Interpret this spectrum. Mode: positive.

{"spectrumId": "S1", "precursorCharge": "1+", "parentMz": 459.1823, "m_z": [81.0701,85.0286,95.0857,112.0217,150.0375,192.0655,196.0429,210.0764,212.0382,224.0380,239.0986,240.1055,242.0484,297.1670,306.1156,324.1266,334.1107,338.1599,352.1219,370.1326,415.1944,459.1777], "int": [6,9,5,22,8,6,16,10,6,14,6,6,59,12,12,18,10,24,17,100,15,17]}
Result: Best ion formula, uncertain: C19H32NaO11+. A better scan would help confirm this. Much of the strong signal is not assigned to this ion. tR 8.9 min.

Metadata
Organism: Solanum lycopersicum
Instrument: Q Exactive
Preparation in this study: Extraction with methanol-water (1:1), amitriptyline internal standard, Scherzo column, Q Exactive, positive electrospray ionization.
Sample: method: Scherzo column, positive ESI, Q Exactive; material: Placenta; extract: methanol-water (1:1)
Dataset: Tomato Endophyte Positive Mode
Repository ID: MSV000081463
